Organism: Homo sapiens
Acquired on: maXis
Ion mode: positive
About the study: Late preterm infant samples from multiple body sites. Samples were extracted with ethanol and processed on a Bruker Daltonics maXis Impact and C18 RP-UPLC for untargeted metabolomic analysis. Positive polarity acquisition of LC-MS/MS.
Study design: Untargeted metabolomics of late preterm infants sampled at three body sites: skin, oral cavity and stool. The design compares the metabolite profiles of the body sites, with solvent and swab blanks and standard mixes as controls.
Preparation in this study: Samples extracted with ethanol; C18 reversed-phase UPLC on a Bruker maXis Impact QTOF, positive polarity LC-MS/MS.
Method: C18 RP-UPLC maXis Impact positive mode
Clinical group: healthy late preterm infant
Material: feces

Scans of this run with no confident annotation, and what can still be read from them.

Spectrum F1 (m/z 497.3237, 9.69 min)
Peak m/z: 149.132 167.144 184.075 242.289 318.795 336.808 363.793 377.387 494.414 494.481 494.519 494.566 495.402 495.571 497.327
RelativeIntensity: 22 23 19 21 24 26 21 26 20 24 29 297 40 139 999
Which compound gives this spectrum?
The ion is C29H46NaO5+. Another ion of the same compound would help confirm this.

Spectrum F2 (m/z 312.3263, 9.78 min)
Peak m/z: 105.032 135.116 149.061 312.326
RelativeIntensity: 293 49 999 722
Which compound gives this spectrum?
Ion formula probably C20H42NO+. The call may need more than this one scan.

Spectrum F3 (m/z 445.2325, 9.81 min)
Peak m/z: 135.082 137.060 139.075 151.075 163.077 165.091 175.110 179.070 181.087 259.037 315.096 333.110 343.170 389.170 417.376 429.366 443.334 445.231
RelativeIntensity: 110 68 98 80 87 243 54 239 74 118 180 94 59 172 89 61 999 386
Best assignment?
Ion formula probably C20H39NaO7P+. Confidence 0.90.
Peak formulas, by exact mass: 445.231 = C20H39NaO7P+ precursor; 389.170 = C16H31NaO7P+ (loss of C4H8); 333.110 = C12H23NaO7P+; 315.096 = C12H21NaO6P+; 259.037 = C8H13NaO6P+; 181.087 = C10H13O3+; 165.091 = C10H13O2+; 163.077 = C10H11O2+; 137.060 = C8H9O2+; 135.082 = C9H11O+

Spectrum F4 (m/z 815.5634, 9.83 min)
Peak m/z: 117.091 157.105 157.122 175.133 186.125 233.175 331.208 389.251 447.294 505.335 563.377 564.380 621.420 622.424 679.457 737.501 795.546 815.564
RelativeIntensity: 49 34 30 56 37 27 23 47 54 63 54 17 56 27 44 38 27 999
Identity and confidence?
Ion formula probably C46H81NaO8P+. Another ion of the same compound would help confirm this. Confidence 0.67.
Peak formulas, by exact mass: 815.564 = C46H81NaO8P+ precursor; 233.175 = C12H25O4+; 175.133 = C9H19O3+; 157.122 = C9H17O2+; 117.091 = C6H13O2+

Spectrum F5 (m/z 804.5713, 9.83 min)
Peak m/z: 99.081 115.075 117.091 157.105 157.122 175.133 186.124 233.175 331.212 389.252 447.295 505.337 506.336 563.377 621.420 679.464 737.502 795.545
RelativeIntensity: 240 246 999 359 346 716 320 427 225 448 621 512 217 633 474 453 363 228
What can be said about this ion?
No annotation.

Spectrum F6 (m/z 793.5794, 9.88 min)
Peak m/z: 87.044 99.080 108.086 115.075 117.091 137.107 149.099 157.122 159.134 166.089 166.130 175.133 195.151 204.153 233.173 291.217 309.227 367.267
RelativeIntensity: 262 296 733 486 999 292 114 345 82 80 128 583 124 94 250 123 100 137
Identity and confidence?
Ion formula probably C46H82O8P+. Another ion of the same compound would help confirm this. Confidence 0.77.
Peak formulas, by exact mass: 291.217 = C15H31O5+; 233.173 = C12H25O4+; 175.133 = C9H19O3+; 157.122 = C9H17O2+; 117.091 = C6H13O2+; 115.075 = C6H11O2+; 99.080 = C6H11O+; 87.044 = C4H7O2+

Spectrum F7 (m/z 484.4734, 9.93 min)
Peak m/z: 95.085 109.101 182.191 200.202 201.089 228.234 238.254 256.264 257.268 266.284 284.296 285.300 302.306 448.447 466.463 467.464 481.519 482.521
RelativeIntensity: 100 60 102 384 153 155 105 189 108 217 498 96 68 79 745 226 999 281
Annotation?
The ion is C30H62NO3+. Confidence 1.00.
Peak formulas, by exact mass: 466.463 = C30H60NO2+ (loss of H2O); 302.306 = C18H40NO2+; 284.296 = C18H38NO+; 266.284 = C18H36N+; 256.264 = C16H34NO+; 238.254 = C16H32N+; 228.234 = C14H30NO+; 200.202 = C12H26NO+; 182.191 = C12H24N+; 109.101 = C8H13+; 95.085 = C7H11+

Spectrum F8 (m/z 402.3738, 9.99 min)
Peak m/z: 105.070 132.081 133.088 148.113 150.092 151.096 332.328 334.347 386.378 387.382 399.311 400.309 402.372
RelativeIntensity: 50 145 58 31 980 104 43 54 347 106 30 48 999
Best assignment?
Ion C27H48NO+, likely [M+H]+ of C27H47NO; structure open. Confidence 0.74.
Peak formulas, by exact mass: 402.372 = C27H48NO+ precursor; 334.347 = C23H44N+ (loss of C4H4O); 150.092 = C9H12NO+; 132.081 = C9H10N+; 105.070 = C8H9+
Possible structures for C27H47NO [M+H]+ (probability): N-octadecyl-3-phenylpropanamide, CCCCCCCCCCCCCCCCCCNC(=O)CCc1ccccc1, p=0.18; CCCCCCCCCCCCCCCCCCNC(=O)c1ccc(CC)cc1 (in silico), p=0.11; other, p=0.71

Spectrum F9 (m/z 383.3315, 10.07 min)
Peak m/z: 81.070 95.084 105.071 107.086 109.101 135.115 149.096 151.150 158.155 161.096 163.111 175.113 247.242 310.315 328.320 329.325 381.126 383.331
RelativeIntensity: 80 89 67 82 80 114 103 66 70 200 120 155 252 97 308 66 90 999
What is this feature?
[M+H]+ of C27H42O; best candidate, uncertain: CC(C)CCCC(C)C1CCC2C3=CC=C4CC(=O)CCC4(C)C3CCC21C. Confidence 0.62.
Peak formulas, by exact mass: 383.331 = C27H43O+ precursor; 247.242 = C18H31+; 175.113 = C12H15O+; 163.111 = C11H15O+; 161.096 = C11H13O+; 151.150 = C11H19+; 149.096 = C10H13O+; 109.101 = C8H13+; 107.086 = C8H11+; 105.071 = C8H9+; 95.084 = C7H11+; 81.070 = C6H9+
Possible structures for C27H42O [M+H]+ (probability): CC(C)CCCC(C)C1CCC2C3=CC=C4CC(=O)CCC4(C)C3CCC21C, p=0.62; 3,5-cholestadien-7-one, CC(C)CCCC(C)C1CCC2C3C(=O)C=C4C=CCCC4(C)C3CCC12C, p=0.10; other, p=0.28

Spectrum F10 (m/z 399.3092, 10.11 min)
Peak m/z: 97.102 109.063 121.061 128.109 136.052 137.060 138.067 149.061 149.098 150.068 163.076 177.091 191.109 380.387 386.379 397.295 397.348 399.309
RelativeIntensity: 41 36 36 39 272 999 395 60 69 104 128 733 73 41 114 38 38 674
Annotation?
Ranked ion formulas (unconfirmed): C23H43O5+, score 0.22.

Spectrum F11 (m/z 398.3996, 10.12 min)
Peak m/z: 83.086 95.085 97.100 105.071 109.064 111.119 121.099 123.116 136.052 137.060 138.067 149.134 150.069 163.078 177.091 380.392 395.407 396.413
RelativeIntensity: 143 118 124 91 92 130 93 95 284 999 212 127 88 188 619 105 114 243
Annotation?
Ion formula probably C25H52NO2+. This scan alone may not settle the call.

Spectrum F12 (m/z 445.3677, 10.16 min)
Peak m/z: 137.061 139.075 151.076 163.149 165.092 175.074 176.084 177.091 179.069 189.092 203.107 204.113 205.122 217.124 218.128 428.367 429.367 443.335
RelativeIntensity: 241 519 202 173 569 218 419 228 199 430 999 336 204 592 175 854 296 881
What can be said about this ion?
Ion C29H49O3+, likely [M+H]+ of C29H48O3; structure open. This scan alone may not settle the call. Confidence 0.75.
Peak formulas, by exact mass: 217.124 = C14H17O2+; 205.122 = C13H17O2+; 203.107 = C13H15O2+; 189.092 = C12H13O2+; 179.069 = C10H11O3+; 177.091 = C11H13O2+; 165.092 = C10H13O2+; 163.149 = C12H19+; 151.076 = C9H11O2+; 139.075 = C8H11O2+; 137.061 = C8H9O2+
Possible structures for C29H48O3 [M+H]+ (probability): Cc1c(C)c2c(c(C)c1O)CCC(C)(CCCC(C)CCCC(C)CCCC(C)C=O)O2 (in silico), p=0.06; Cc1c(C)c2c(c(C)c1O)CC(=O)C(C)(CCCC(C)CCCC(C)CCCC(C)C)O2, p=0.03; Cc1c(C)c2c(c(C)c1O)CCC(C)(CCCC(C)CCCC(C)CCCC1(C)CO1)O2 (in silico), p=0.03; other, p=0.88

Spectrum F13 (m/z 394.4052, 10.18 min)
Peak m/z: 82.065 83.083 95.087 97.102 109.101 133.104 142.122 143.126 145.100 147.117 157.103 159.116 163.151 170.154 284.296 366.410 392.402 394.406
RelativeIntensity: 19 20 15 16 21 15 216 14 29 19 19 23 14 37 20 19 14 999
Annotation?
Ion C26H52NO+, likely [M+H]+ of C26H51NO; structure open. Confidence 0.75.
Peak formulas, by exact mass: 366.410 = C25H52N+ (loss of CO); 284.296 = C18H38NO+; 170.154 = C10H20NO+; 147.117 = C11H15+; 142.122 = C8H16NO+; 109.101 = C8H13+; 97.102 = C7H13+; 95.087 = C7H11+; 82.065 = C5H8N+

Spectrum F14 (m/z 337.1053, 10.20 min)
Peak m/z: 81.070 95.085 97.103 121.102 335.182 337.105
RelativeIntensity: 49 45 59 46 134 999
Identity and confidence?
Ion formula probably C18H18NaO5+. Confidence 0.51.
Peak formulas, by exact mass: 337.105 = C18H18NaO5+ precursor; 121.102 = C9H13+; 97.103 = C7H13+; 95.085 = C7H11+; 81.070 = C6H9+

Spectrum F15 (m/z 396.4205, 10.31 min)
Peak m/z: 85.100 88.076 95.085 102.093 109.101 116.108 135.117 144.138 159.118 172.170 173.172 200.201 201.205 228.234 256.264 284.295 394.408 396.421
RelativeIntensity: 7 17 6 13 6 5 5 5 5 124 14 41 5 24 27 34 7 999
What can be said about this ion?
Tentatively N-octyloctadecanamide, CCCCCCCCCCCCCCCCCC(=O)NCCCCCCCC or a related isomer (C26H53NO, [M+H]+). Confidence 0.52.
Peak formulas, by exact mass: 396.421 = C26H54NO+ precursor; 284.295 = C18H38NO+; 256.264 = C16H34NO+; 228.234 = C14H30NO+; 200.201 = C12H26NO+; 172.170 = C10H22NO+; 144.138 = C8H18NO+; 135.117 = C10H15+; 116.108 = C6H14NO+; 109.101 = C8H13+; 102.093 = C5H12NO+; 95.085 = C7H11+; 88.076 = C4H10NO+; 85.100 = C6H13+
Possible structures for C26H53NO [M+H]+ (probability): N-octyloctadecanamide, CCCCCCCCCCCCCCCCCC(=O)NCCCCCCCC, p=0.13; N-hexadecyldecanamide, CCCCCCCCCCCCCCCCNC(=O)CCCCCCCCC, p=0.12; 16-methyl-N-octylheptadecanamide, CCCCCCCCNC(=O)CCCCCCCCCCCCCCC(C)C, p=0.07; N,N-dioctyldecanamide, CCCCCCCCCC(=O)N(CCCCCCCC)CCCCCCCC, p=0.04; other, p=0.64

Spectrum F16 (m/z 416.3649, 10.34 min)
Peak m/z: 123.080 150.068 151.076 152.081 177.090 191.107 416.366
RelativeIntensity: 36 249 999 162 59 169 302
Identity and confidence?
Ranked ion formulas (unconfirmed): C26H46N3O+, score 0.60. The first would be C26H45N3O as [M+H]+.

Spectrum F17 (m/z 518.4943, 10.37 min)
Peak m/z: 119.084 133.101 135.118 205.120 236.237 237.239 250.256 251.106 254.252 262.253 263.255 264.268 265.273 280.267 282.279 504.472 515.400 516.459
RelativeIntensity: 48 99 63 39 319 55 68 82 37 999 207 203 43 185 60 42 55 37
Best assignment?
A weak lead: Cer 34:2;O2, C34H65NO3, [M+H-H2O]+. Confidence 0.59.
Peak formulas, by exact mass: 282.279 = C18H36NO+; 280.267 = C18H34NO+; 264.268 = C18H34N+; 262.253 = C18H32N+; 250.256 = C17H32N+; 236.237 = C16H30N+; 135.118 = C10H15+; 133.101 = C10H13+; 119.084 = C9H11+

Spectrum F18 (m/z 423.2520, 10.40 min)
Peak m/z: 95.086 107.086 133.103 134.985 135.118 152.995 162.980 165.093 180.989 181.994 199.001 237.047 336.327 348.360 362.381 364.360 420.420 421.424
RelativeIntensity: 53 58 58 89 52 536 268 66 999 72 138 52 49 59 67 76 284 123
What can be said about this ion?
Ion C20H40O7P+, likely [M+H]+ of C20H39O7P; structure open. Confidence 0.87.
Peak formulas, by exact mass: 180.989 = C4H6O6P+; 165.093 = C10H13O2+; 162.980 = C4H4O5P+; 152.995 = C3H6O5P+; 135.118 = C10H15+; 134.985 = C3H4O4P+; 133.103 = C10H13+; 107.086 = C8H11+; 95.086 = C7H11+
Possible structures for C20H39O7P [M+H]+ (probability): dibutyl 2-dibutoxyphosphorylbutanedioate, CCCCOC(=O)CC(C(=O)OCCCC)P(=O)(OCCCC)OCCCC, p=0.36; (1,4-dioctoxy-1,4-dioxobutan-2-yl)phosphonic acid, CCCCCCCCOC(=O)CC(C(=O)OCCCCCCCC)P(=O)(O)O, p=0.13; other, p=0.51

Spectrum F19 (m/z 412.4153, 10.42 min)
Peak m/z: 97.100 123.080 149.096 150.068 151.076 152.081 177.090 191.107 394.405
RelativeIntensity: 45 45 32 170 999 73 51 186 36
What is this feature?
Ranked ion formulas (unconfirmed): C26H54NO2+, score 0.90. The first would be C26H53NO2 as [M+H]+. Assuming C26H54NO2+: assigned ions: 123.080 C8H11O+, 97.100 C7H13+.

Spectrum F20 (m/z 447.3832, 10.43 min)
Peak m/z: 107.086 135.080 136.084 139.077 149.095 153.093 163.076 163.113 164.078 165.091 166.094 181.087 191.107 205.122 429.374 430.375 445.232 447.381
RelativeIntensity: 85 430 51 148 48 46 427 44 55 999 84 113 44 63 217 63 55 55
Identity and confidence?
Ion C29H51O3+, likely [M+H]+ of C29H50O3; structure open. Confidence 0.85.
Peak formulas, by exact mass: 447.381 = C29H51O3+ precursor; 429.374 = C29H49O2+ (loss of H2O); 205.122 = C13H17O2+; 191.107 = C12H15O2+; 181.087 = C10H13O3+; 165.091 = C10H13O2+; 163.113 = C11H15O+; 163.076 = C10H11O2+; 153.093 = C9H13O2+; 149.095 = C10H13O+; 139.077 = C8H11O2+; 135.080 = C9H11O+; 107.086 = C8H11+
Possible structures for C29H50O3 [M+H]+ (probability): Tocopherylquinone, CC1=C(C)C(=O)C(CCC(C)(O)CCCC(C)CCCC(C)CCCC(C)C)=C(C)C1=O, p=0.50; CC1=C(C)C(=O)C2(CCC(C)CCCC(C)CCCC(C)CCCC(C)C)OC2(C)C1=O, p=0.06; CC1=C(C)C2=C(CCC(C)(CCCC(C)CCCC(C)CCCC(C)C)O2)C(C)(O)C1=O, p=0.06; Cc1c(O)c(C)c2c(c1CO)OC(C)(CCCC(C)CCCC(C)CCCC(C)C)CC2, p=0.05; CC1=C(C)C(C)(O)C(=O)C2=C1OC(C)(CCCC(C)CCCC(C)CCCC(C)C)CC2, p=0.04; other, p=0.29

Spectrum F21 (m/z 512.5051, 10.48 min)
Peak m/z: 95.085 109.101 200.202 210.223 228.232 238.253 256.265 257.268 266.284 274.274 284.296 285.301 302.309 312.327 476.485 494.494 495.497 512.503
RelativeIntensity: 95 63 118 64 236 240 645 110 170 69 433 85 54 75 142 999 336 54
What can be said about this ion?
Ion C32H66NO3+, likely [M+H]+ of C32H65NO3; structure open. Confidence 0.97.
Peak formulas, by exact mass: 512.503 = C32H66NO3+ precursor; 494.494 = C32H64NO2+ (loss of H2O); 476.485 = C32H62NO+ (loss of 2 H2O); 312.327 = C20H42NO+; 302.309 = C18H40NO2+; 284.296 = C18H38NO+; 274.274 = C16H36NO2+; 266.284 = C18H36N+; 256.265 = C16H34NO+; 238.253 = C16H32N+; 228.232 = C14H30NO+; 210.223 = C14H28N+; 200.202 = C12H26NO+; 109.101 = C8H13+; 95.085 = C7H11+

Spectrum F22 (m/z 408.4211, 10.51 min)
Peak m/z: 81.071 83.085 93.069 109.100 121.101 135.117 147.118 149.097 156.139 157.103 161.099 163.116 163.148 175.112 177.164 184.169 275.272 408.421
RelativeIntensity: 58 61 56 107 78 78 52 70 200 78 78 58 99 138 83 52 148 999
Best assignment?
Ion C27H54NO+, likely [M+H]+ of C27H53NO; structure open. This scan alone may not settle the call. Confidence 0.74.
Peak formulas, by exact mass: 408.421 = C27H54NO+ precursor; 184.169 = C11H22NO+; 177.164 = C13H21+; 163.148 = C12H19+; 156.139 = C9H18NO+; 147.118 = C11H15+; 135.117 = C10H15+; 121.101 = C9H13+; 109.100 = C8H13+; 93.069 = C7H9+; 83.085 = C6H11+; 81.071 = C6H9+
Possible structures for C27H53NO [M+H]+ (probability): N-pentyldocos-11-enamide, CCCCCCCCCCC=CCCCCCCCCCC(=O)NCCCCC, p=0.28; other, p=0.72

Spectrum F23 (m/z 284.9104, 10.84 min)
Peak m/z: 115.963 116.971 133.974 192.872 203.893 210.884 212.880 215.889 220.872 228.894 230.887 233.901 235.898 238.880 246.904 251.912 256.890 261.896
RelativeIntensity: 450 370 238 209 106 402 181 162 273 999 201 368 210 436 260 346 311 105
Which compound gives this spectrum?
Likely inorganic or metal-containing ion. Confidence 0.80.

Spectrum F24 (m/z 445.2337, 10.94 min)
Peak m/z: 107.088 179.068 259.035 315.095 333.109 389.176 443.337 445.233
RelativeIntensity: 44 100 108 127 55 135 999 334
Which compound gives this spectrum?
Ion formula probably C20H39NaO7P+. Some main peaks are unassigned, so the spectrum may be mixed.

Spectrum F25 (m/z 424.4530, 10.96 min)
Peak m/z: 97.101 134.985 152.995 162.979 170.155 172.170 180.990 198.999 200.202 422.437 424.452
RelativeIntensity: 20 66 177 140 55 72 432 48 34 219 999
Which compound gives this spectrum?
The ion is C28H58NO+. This scan alone may not settle the call.
